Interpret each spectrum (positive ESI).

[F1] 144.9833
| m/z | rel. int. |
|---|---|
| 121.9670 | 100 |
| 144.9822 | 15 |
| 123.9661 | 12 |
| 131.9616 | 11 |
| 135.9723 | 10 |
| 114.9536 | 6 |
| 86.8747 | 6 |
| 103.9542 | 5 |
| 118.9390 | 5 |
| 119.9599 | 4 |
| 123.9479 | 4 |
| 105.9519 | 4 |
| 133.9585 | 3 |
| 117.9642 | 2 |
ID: Likely inorganic or metal-containing ion. Confidence 0.80. Elutes at 8.8 min.

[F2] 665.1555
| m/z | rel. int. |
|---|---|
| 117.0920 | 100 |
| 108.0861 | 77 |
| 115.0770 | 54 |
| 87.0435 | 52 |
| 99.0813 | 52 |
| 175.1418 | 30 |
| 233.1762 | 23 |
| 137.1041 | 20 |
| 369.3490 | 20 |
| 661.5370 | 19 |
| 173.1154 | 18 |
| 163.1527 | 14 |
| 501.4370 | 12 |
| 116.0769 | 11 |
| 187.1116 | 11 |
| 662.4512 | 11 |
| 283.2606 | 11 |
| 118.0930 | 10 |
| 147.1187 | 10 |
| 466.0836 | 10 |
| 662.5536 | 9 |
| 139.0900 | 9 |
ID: Best ion formula, uncertain: C26H33O20+. Much of the strong signal is not assigned to this ion. Elutes at 8.8 min.

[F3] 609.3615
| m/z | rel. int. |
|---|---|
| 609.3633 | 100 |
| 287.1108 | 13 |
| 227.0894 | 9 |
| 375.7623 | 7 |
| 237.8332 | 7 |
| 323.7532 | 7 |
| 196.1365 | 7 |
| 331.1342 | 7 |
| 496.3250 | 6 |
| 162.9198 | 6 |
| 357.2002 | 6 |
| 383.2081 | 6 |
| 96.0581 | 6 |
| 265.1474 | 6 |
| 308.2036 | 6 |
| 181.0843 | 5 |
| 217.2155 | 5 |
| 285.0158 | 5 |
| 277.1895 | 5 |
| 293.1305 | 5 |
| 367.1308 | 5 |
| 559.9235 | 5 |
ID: No formula scored well. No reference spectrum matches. Elutes at 8.8 min.

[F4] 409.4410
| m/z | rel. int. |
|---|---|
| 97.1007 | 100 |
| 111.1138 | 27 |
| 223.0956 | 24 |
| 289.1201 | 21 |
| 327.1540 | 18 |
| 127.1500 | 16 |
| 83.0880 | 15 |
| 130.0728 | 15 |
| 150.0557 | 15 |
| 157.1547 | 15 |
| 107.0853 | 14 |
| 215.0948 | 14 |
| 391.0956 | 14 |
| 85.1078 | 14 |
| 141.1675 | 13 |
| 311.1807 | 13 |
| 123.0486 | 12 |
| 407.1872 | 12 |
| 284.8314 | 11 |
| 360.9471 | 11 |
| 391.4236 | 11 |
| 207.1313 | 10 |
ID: Best ion formula, uncertain: C28H57O+. Much of the strong signal is not assigned to this ion. Elutes at 8.9 min.

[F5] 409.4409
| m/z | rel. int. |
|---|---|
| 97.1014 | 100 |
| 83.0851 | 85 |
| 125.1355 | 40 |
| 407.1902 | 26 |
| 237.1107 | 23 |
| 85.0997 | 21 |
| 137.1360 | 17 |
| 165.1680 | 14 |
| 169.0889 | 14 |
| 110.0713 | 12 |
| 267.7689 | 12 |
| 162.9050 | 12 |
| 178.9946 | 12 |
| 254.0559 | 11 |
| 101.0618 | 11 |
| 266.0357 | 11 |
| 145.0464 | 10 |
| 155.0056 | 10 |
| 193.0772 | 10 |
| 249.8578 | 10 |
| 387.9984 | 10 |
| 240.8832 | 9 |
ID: Best ion formula, uncertain: C28H57O+. Much of the strong signal is not assigned to this ion. Elutes at 8.9 min.

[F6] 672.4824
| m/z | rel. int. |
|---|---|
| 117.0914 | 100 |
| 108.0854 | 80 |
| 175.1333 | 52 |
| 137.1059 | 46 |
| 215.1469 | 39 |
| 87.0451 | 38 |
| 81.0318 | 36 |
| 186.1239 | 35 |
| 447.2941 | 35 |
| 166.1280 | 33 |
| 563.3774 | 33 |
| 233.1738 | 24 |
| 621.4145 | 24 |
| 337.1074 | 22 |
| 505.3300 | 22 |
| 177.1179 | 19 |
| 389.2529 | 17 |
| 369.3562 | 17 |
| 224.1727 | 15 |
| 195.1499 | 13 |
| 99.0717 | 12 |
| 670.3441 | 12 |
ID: Low-mass fragments fit 117.0914 C6H13O2+, 87.0451 C4H7O2+. No formula scored well. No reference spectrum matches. Elutes at 8.8 min.

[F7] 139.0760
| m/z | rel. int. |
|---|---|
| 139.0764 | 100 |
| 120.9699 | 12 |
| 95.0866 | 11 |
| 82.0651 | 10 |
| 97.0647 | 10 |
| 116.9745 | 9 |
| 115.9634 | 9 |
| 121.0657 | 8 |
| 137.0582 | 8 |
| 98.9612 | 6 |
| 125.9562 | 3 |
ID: Likely formula C8H10O2 ([M+H]+, ion C8H11O2+). Elutes at 8.8 min.

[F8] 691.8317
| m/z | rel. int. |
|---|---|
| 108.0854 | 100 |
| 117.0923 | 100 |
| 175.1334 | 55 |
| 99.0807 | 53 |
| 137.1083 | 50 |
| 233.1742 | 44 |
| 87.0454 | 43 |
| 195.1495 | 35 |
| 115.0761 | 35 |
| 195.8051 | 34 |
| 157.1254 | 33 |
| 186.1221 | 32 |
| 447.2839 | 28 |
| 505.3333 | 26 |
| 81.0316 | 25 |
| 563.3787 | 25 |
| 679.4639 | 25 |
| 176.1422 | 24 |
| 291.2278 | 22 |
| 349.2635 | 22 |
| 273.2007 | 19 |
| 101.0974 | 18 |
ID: Low-mass fragments fit 137.1083 C8H13N2+, 115.0761 C6H11O2+. No formula scored well. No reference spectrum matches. Elutes at 8.9 min.

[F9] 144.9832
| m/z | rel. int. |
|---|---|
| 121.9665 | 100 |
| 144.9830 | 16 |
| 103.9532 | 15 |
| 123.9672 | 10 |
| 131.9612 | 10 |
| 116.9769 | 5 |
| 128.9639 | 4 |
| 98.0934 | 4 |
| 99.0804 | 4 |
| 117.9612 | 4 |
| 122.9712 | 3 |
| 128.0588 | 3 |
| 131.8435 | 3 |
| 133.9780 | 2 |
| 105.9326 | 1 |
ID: Likely inorganic or metal-containing ion. Confidence 0.80. Elutes at 8.8 min.

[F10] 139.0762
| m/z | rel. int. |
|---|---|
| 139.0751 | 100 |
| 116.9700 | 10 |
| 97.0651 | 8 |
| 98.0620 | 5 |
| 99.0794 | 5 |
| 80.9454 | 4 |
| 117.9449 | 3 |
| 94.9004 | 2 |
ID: The ion is C8H11O2+. This scan alone may not settle the call. Elutes at 8.8 min.

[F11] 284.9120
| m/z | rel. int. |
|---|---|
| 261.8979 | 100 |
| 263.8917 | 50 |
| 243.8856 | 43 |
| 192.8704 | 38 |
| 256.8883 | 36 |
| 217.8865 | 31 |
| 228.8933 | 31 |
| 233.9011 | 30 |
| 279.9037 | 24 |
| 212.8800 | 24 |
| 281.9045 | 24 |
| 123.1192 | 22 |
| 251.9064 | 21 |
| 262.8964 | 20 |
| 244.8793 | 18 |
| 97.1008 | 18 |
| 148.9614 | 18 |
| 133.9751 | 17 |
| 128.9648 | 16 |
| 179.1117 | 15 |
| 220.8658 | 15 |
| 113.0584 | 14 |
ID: Likely inorganic or metal-containing ion. This scan alone may not settle the call. Confidence 0.51. Elutes at 8.8 min.

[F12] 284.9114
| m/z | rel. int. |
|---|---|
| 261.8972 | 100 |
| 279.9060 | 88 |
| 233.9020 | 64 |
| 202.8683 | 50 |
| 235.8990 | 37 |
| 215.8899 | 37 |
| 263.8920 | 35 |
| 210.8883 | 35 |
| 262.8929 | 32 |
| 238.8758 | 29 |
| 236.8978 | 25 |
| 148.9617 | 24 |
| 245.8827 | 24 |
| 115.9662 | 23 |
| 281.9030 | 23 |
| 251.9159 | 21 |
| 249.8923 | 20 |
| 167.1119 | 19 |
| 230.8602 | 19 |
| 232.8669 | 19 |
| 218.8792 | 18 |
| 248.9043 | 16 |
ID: Likely inorganic or metal-containing ion. This scan alone may not settle the call. Confidence 0.67. Elutes at 8.8 min.

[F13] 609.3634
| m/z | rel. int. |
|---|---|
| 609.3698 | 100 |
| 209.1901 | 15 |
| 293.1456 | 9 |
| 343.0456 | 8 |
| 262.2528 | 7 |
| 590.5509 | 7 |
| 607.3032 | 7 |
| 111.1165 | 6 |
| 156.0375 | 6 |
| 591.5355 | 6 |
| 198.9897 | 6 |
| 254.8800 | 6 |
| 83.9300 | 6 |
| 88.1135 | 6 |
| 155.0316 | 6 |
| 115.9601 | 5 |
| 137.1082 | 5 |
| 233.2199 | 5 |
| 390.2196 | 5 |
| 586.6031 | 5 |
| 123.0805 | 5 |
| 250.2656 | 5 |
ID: Low-mass fragments fit 137.1082 C8H13N2+, 111.1165 C8H15+. No formula scored well. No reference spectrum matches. Elutes at 8.7 min.

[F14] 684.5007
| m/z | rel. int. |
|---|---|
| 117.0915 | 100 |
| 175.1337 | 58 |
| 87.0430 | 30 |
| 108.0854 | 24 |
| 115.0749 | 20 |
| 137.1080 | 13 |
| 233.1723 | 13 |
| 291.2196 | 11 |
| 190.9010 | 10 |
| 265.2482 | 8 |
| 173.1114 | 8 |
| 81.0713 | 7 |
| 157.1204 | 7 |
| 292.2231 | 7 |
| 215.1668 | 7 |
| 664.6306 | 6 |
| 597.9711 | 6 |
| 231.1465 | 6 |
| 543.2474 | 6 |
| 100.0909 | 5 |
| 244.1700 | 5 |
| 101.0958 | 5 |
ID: Low-mass fragments fit 137.1080 C8H13N2+, 117.0915 C6H13O2+, 87.0430 C4H7O2+. No formula scored well. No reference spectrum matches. Elutes at 8.9 min.

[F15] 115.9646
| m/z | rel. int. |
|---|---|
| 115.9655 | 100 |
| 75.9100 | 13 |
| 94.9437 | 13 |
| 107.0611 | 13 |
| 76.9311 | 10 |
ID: Likely inorganic or metal-containing ion. This scan alone may not settle the call. Confidence 0.62. Elutes at 8.9 min.

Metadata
Instrument: maXis
Run type: blank
Study: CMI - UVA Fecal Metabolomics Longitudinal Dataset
